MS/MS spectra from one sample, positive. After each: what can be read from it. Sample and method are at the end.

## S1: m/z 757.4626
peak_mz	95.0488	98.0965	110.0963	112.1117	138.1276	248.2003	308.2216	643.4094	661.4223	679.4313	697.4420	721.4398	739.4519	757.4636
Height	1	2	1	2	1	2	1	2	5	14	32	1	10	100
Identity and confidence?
Ion C42H65N2O10+, likely [M+H]+ of C42H64N2O10; structure open. tR 9.5 min.
Fragment ions: 98.0965 C6H12N+; 112.1117 C7H14N+; 248.2003 C16H26NO+; 643.4094 C40H55N2O5+ (loss of C2H10O5); 661.4223 C40H57N2O6+ (loss of C2H8O4); 679.4313 C40H59N2O7+ (loss of C2H6O3); 697.4420 C40H61N2O8+ (loss of C2H4O2); 739.4519 C42H63N2O9+ (loss of H2O); 757.4636 C42H65N2O10+ precursor
Chance of each structure for C42H64N2O10 [M+H]+: CNCCNCC1(O)C2OC(=O)C=C2C2C(CC3(O)C2(C)CCC2C3(O)CC3CC(C(C)C4CCCC4)CCC4C(O)CCC2(C=O)C34OC(C)=O)C1O (in silico) (0.05); CNCCNCC1(O)C2OC(=O)C=C2C2C(CC3(OC(C)=O)C2(C)CCC2C3(O)CC3CC(C(C)C4CCCC4)CCC4C(O)CCC2(C=O)C34O)C1O (in silico) (0.03); CNCCNCC1(O)C2OC(=O)C=C2C2C(CC3(O)C2(C)CCC2C3(O)CC3CC(C(C)C4CCCC4)CCC4C(OC(C)=O)CCC2(C=O)C34O)C1O (in silico) (0.03); none of these (0.89)

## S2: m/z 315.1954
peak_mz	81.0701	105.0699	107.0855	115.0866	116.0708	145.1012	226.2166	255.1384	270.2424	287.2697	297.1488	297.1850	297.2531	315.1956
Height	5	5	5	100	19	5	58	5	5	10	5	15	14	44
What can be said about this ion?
Ion formula probably C20H27O3+. Some main peaks are unassigned, so the spectrum may be mixed. tR 9.5 min.

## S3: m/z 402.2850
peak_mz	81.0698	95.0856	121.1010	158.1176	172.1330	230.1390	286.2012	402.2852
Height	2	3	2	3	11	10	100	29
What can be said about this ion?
Tentatively butyl 3-[bis(3-butoxy-3-oxopropyl)amino]propanoate, CCCCOC(=O)CCN(CCC(=O)OCCCC)CCC(=O)OCCCC (C21H39NO6, [M+H]+). tR 9.6 min.
Fragment ions: 172.1330 C9H18NO2+; 230.1390 C11H20NO4+ (loss of C10H20O2); 286.2012 C15H28NO4+ (loss of C6H12O2); 402.2852 C21H40NO6+ precursor
Chance of each structure for C21H39NO6 [M+H]+: butyl 3-[bis(3-butoxy-3-oxopropyl)amino]propanoate, CCCCOC(=O)CCN(CCC(=O)OCCCC)CCC(=O)OCCCC (0.51); CC(C)COC(=O)CCN(CCC(=O)OCC(C)C)CCC(=O)OCC(C)C (0.09); none of these (0.40)

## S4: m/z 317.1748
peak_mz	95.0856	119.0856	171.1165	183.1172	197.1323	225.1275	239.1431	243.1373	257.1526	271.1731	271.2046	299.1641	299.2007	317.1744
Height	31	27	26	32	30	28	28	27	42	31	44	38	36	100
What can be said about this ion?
The ion is C19H25O4+. tR 9.6 min.
Fragment ions: 95.0856 C7H11+; 119.0856 C9H11+ (loss of C10H14O4); 171.1165 C13H15+ (loss of C6H10O4); 183.1172 C14H15+ (loss of C5H10O4); 197.1323 C15H17+ (loss of C4H8O4); 225.1275 C16H17O+ (loss of C3H8O3); 239.1431 C17H19O+ (loss of C2H6O3); 243.1373 C16H19O2+ (loss of C3H6O2); 299.1641 C19H23O3+ (loss of H2O); 317.1744 C19H25O4+ precursor

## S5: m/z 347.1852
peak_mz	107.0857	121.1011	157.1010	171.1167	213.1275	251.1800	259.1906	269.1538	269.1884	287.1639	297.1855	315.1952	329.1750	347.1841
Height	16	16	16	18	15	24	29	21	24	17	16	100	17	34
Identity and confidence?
The ion is C20H27O5+. tR 9.6 min.
Fragment ions: 107.0857 C8H11+; 121.1011 C9H13+; 157.1010 C12H13+ (loss of C8H14O5); 171.1167 C13H15+ (loss of C7H12O5); 213.1275 C15H17O+ (loss of C5H10O4); 251.1800 C19H23+ (loss of CH4O5); 269.1538 C18H21O2+ (loss of C2H6O3); 287.1639 C18H23O3+ (loss of C2H4O2); 329.1750 C20H25O4+ (loss of H2O); 347.1841 C20H27O5+ precursor

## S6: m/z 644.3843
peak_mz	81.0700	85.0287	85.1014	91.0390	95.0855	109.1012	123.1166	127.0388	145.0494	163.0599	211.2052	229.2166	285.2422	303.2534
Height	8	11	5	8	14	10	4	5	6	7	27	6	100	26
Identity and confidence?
Ion formula probably C29H58NO14+. tR 9.6 min.
Fragment ions: 81.0700 C6H9+; 85.0287 C4H5O2+; 85.1014 C6H13+; 91.0390 C3H7O3+; 95.0855 C7H11+; 109.1012 C8H13+; 123.1166 C9H15+; 127.0388 C6H7O3+; 145.0494 C6H9O4+; 163.0599 C6H11O5+; 211.2052 C14H27O+; 229.2166 C14H29O2+; 285.2422 C17H33O3+; 303.2534 C17H35O4+

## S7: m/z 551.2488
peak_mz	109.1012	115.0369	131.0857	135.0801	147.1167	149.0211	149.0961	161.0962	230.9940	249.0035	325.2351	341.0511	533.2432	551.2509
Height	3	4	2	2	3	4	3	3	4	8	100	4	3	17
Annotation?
Probably SQMG 14:0, C23H44O11S, as [M+Na]+. tR 9.7 min.
Fragment ions: 230.9940 C6H8NaO6S+; 325.2351 C17H34NaO4+; 341.0511 C9H18NaO10S+; 551.2509 C23H44NaO11S+ precursor

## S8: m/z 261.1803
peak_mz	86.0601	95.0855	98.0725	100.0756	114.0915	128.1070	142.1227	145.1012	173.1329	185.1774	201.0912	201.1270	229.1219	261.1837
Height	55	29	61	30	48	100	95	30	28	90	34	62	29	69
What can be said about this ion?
Fragments with one fitting formula: 142.1227 C8H16NO+, 128.1070 C7H14NO+, 114.0915 C6H12NO+, 100.0756 C5H10NO+, 95.0855 C7H11+, 86.0601 C4H8NO+. Tentative formulas, best first: C12H25N2O4+ (65% of fragment height). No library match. tR 9.7 min.

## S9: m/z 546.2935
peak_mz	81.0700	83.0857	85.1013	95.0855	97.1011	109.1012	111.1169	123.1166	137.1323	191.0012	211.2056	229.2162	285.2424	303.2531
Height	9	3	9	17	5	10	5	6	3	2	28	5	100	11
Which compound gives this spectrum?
A weak lead: SQMG 14:0, C23H44O11S, [M+NH4]+. tR 9.7 min.
Fragment ions: 81.0700 C6H9+; 85.1013 C6H13+; 95.0855 C7H11+; 97.1011 C7H13+; 109.1012 C8H13+; 111.1169 C8H15+; 123.1166 C9H15+; 211.2056 C14H27O+; 229.2162 C14H29O2+; 285.2424 C17H33O3+; 303.2531 C17H35O4+

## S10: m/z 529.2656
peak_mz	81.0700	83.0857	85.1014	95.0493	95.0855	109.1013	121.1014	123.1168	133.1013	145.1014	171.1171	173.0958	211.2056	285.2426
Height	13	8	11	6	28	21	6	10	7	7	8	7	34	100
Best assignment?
Probably SQMG 14:0, C23H44O11S, as [M+H]+. tR 9.7 min.
Fragment ions: 81.0700 C6H9+; 83.0857 C6H11+; 85.1014 C6H13+; 95.0493 C6H7O+; 95.0855 C7H11+; 109.1013 C8H13+; 121.1014 C9H13+; 123.1168 C9H15+; 133.1013 C10H13+; 145.1014 C11H13+; 171.1171 C13H15+; 173.0958 C12H13O+; 211.2056 C14H27O+; 285.2426 C17H33O3+

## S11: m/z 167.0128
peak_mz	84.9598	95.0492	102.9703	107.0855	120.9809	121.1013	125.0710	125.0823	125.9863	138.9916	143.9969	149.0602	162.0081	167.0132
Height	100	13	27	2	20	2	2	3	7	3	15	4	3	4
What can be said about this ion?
Likely inorganic or metal-containing ion. tR 9.8 min.

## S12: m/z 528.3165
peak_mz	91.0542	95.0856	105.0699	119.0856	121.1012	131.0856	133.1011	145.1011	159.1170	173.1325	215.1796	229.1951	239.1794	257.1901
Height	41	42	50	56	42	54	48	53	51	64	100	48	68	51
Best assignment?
Ion formula probably C27H46NO9+. tR 9.8 min.
Fragment ions: 91.0542 C7H7+; 95.0856 C7H11+; 105.0699 C8H9+; 119.0856 C9H11+; 121.1012 C9H13+; 131.0856 C10H11+; 133.1011 C10H13+; 145.1011 C11H13+; 159.1170 C12H15+; 173.1325 C13H17+; 215.1796 C16H23+; 229.1951 C17H25+; 239.1794 C18H23+; 257.1901 C18H25O+

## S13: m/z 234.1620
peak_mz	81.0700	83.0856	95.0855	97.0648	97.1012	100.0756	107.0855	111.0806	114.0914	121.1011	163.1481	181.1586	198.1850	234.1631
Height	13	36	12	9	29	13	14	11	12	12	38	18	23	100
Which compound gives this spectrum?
Ion formula probably C12H25ClNO+. tR 9.8 min.
Fragment ions: 81.0700 C6H9+ (loss of C6H16ClNO); 83.0856 C6H11+ (loss of C6H14ClNO); 95.0855 C7H11+ (loss of C5H14ClNO); 97.0648 C6H9O+ (loss of C6H16ClN); 97.1012 C7H13+ (loss of C5H12ClNO); 100.0756 C5H10NO+ (loss of C7H15Cl); 107.0855 C8H11+ (loss of C4H14ClNO); 111.0806 C7H11O+ (loss of C5H14ClN); 114.0914 C6H12NO+ (loss of C6H13Cl); 121.1011 C9H13+ (loss of C3H12ClNO); 198.1850 C12H24NO+ (loss of HCl); 234.1631 C12H25ClNO+ precursor

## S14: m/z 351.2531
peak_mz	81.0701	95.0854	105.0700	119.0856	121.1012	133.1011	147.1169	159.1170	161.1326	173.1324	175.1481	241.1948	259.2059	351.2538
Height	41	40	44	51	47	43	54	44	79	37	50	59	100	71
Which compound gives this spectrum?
Probably MG 18:4, C21H34O4, as [M+H]+. tR 9.9 min.
Fragment ions: 81.0701 C6H9+; 95.0854 C7H11+; 105.0700 C8H9+; 119.0856 C9H11+; 121.1012 C9H13+; 133.1011 C10H13+; 147.1169 C11H15+; 159.1170 C12H15+ (loss of C9H20O4); 161.1326 C12H17+ (loss of C9H18O4); 173.1324 C13H17+ (loss of C8H18O4); 175.1481 C13H19+ (loss of C8H16O4); 241.1948 C18H25+ (loss of C3H10O4); 259.2059 C18H27O+ (loss of C3H8O3); 351.2538 C21H35O4+ precursor

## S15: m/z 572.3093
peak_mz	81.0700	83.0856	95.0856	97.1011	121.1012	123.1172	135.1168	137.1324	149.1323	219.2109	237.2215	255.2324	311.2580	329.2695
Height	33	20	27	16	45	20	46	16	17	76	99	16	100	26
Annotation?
Probably SQMG 16:1, C25H46O11S, as [M+NH4]+. tR 9.9 min.
Fragment ions: 81.0700 C6H9+; 83.0856 C6H11+; 95.0856 C7H11+; 97.1011 C7H13+; 121.1012 C9H13+; 123.1172 C9H15+; 135.1168 C10H15+; 137.1324 C10H17+; 149.1323 C11H17+; 219.2109 C16H27+; 237.2215 C16H29O+; 255.2324 C16H31O2+; 311.2580 C19H35O3+; 329.2695 C19H37O4+

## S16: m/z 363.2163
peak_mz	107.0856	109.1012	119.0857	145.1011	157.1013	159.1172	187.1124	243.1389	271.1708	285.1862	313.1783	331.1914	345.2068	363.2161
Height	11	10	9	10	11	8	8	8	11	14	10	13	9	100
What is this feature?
Ion C21H31O5+, likely [M+H]+ of C21H30O5; structure open. tR 9.9 min.
Fragment ions: 107.0856 C8H11+; 109.1012 C8H13+; 119.0857 C9H11+; 145.1011 C11H13+; 157.1013 C12H13+; 159.1172 C12H15+; 187.1124 C13H15O+ (loss of C8H16O4); 243.1389 C16H19O2+ (loss of C5H12O3); 331.1914 C20H27O4+ (loss of CH4O); 345.2068 C21H29O4+ (loss of H2O); 363.2161 C21H31O5+ precursor

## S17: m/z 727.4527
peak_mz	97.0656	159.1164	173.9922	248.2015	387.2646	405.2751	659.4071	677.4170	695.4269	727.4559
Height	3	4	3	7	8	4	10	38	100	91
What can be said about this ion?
Neutral losses: CH4O to 695.4269. Tentative formulas, best first: C41H63N2O9+ (89% of fragment height). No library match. tR 9.9 min.

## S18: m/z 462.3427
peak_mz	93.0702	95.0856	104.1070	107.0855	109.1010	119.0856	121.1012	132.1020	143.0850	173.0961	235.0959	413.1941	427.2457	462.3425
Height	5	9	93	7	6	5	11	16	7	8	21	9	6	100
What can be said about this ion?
[M+H]+ of C24H47NO7; a weak lead is LDGCC 14:0, CCCCCCCCCCCCCC(=O)OCC(O)COC(OCC[N+](C)(C)C)C(=O)[O-] or something close to it. This scan alone may not settle the call. tR 10.0 min.
Fragment ions: 93.0702 C7H9+; 95.0856 C7H11+; 104.1070 C5H14NO+; 107.0855 C8H11+; 109.1010 C8H13+; 119.0856 C9H11+; 121.1012 C9H13+; 132.1020 C6H14NO2+; 143.0850 C11H11+; 173.0961 C12H13O+; 235.0959 C13H15O4+; 462.3425 C24H48NO7+ precursor
Chance of each structure for C24H47NO7 [M+H]+: LDGCC 14:0, CCCCCCCCCCCCCC(=O)OCC(O)COC(OCC[N+](C)(C)C)C(=O)[O-] (0.32); none of these (0.68)

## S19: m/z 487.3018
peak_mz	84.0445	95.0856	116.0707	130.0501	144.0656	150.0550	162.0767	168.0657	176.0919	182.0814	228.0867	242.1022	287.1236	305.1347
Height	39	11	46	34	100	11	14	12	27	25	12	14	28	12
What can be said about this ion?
Fragments with one fitting formula: 168.0657 C8H10NO3+, 144.0656 C6H10NO3+, 130.0501 C5H8NO3+, 116.0707 C5H10NO2+, 95.0856 C7H11+, 84.0445 C4H6NO+. Often a marker: 84.0445 (glutamate or glutamine fragment); isomers are possible. Tentative formulas, best first: C24H43N2O8+ (100% of fragment height). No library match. tR 10.0 min.

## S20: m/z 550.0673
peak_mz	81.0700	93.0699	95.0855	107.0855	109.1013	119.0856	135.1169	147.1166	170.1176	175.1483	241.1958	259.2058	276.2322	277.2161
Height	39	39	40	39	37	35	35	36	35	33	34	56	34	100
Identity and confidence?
Fragments with one fitting formula: 170.1176 C9H16NO2+, 147.1166 C11H15+, 135.1169 C10H15+, 119.0856 C9H11+, 109.1013 C8H13+, 107.0855 C8H11+, 95.0855 C7H11+, 93.0699 C7H9+, 81.0700 C6H9+. No confident formula. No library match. tR 10.0 min.

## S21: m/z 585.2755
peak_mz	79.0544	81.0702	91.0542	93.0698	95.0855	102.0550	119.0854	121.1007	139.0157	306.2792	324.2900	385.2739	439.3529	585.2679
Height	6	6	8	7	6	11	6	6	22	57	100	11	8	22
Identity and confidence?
Fragments with one fitting formula: 121.1007 C9H13+, 119.0854 C9H11+, 102.0550 C4H8NO2+, 95.0855 C7H11+, 93.0698 C7H9+, 91.0542 C7H7+, 81.0702 C6H9+, 79.0544 C6H7+. No confident formula. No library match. tR 10.0 min.

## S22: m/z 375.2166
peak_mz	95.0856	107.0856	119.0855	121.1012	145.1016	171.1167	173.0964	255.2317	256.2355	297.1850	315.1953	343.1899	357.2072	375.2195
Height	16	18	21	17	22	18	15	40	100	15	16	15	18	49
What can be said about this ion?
The ion is C22H31O5+. tR 10.0 min.
Fragment ions: 95.0856 C7H11+; 107.0856 C8H11+; 119.0855 C9H11+; 121.1012 C9H13+; 145.1016 C11H13+; 171.1167 C13H15+; 173.0964 C12H13O+; 297.1850 C20H25O2+ (loss of C2H6O3); 315.1953 C20H27O3+ (loss of C2H4O2); 343.1899 C21H27O4+ (loss of CH4O); 357.2072 C22H29O4+ (loss of H2O); 375.2195 C22H31O5+ precursor

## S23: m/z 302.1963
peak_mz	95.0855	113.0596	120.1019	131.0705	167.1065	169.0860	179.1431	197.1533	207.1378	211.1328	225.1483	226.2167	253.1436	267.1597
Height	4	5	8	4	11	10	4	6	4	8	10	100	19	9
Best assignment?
The ion is C15H28NO5+. This scan alone may not settle the call. tR 10.0 min.
Fragment ions: 113.0596 C6H9O2+ (loss of C9H19NO3); 131.0705 C6H11O3+ (loss of C9H17NO2); 167.1065 C10H15O2+ (loss of C5H13NO3); 169.0860 C9H13O3+ (loss of C6H15NO2); 179.1431 C12H19O+ (loss of C3H9NO4); 197.1533 C12H21O2+ (loss of C3H7NO3); 207.1378 C13H19O2+ (loss of C2H9NO3); 211.1328 C12H19O3+ (loss of C3H9NO2); 225.1483 C13H21O3+ (loss of C2H7NO2); 253.1436 C14H21O4+ (loss of CH7NO); 267.1597 C15H23O4+ (loss of H2O + NH3)

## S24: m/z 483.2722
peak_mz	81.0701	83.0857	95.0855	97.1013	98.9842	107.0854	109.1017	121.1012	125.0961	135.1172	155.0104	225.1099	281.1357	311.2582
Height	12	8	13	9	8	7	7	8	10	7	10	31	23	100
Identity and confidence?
Ion C22H44O9P+, likely [M+H]+ of C22H43O9P; structure open. Likely class: Glycerophospholipids. This scan alone may not settle the call. tR 10.0 min.
Fragment ions: 81.0701 C6H9+; 83.0857 C6H11+; 95.0855 C7H11+; 97.1013 C7H13+; 98.9842 H4O4P+; 107.0854 C8H11+; 109.1017 C8H13+; 121.1012 C9H13+; 125.0961 C8H13O+; 135.1172 C10H15+; 155.0104 C3H8O5P+; 311.2582 C19H35O3+ (loss of C3H9O6P)

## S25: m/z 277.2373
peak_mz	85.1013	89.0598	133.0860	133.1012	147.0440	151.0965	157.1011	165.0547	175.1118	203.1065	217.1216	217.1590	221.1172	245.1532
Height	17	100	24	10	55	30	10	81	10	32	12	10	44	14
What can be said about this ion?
Tentatively 2-[2-(2-nonoxyethoxy)ethoxy]ethanol, CCCCCCCCCOCCOCCOCCO (C15H32O4, [M+H]+). tR 10.0 min.

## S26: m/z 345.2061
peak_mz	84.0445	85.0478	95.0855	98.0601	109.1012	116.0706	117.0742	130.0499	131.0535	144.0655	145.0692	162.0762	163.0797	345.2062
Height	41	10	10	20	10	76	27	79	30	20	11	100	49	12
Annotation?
Ion formula probably C21H29O4+. Some main peaks are unassigned, so the spectrum may be mixed. tR 10.2 min.

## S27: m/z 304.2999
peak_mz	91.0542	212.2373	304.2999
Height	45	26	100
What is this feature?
Benzododecinium, CCCCCCCCCCCC[N+](C)(C)Cc1ccccc1 or a close isomer (C21H38N, [M]+). Likely class: Benzene and substituted derivatives. tR 10.2 min.
Fragment ions: 91.0542 C7H7+; 212.2373 C14H30N+ (loss of C7H8); 304.2999 C21H38N+ precursor
Chance of each structure for C21H38N [M]+: Benzododecinium, CCCCCCCCCCCC[N+](C)(C)Cc1ccccc1 (0.97); none of these (0.03)

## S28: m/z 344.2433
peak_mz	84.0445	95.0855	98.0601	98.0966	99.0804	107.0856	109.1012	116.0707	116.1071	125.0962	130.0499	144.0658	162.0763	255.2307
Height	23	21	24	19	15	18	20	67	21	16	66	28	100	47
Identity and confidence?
Ion C18H34NO5+, likely [M+H]+ of C18H33NO5; structure open. tR 10.2 min.
Fragment ions: 84.0445 C4H6NO+; 95.0855 C7H11+; 98.0601 C5H8NO+; 98.0966 C6H12N+; 99.0804 C6H11O+; 107.0856 C8H11+; 109.1012 C8H13+; 116.0707 C5H10NO2+; 116.1071 C6H14NO+; 125.0962 C8H13O+; 130.0499 C5H8NO3+; 144.0658 C6H10NO3+; 162.0763 C6H12NO4+ (loss of C12H22O)

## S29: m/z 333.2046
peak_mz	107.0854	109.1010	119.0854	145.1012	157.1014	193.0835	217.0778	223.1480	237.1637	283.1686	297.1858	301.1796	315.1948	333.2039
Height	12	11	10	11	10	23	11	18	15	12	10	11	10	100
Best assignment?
Neutral losses: H2O to 315.1948, CH4O to 301.1796. Fragments with one fitting formula: 157.1014 C12H13+, 145.1012 C11H13+, 119.0854 C9H11+, 109.1010 C8H13+, 107.0854 C8H11+. No confident formula. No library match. tR 10.2 min.

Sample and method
Source given for the study: environmental samples
Instrument: Q Exactive
Run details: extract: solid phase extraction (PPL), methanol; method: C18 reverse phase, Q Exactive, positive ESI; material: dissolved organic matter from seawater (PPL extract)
Project: Lab ETNP 2017 and 2018
Repository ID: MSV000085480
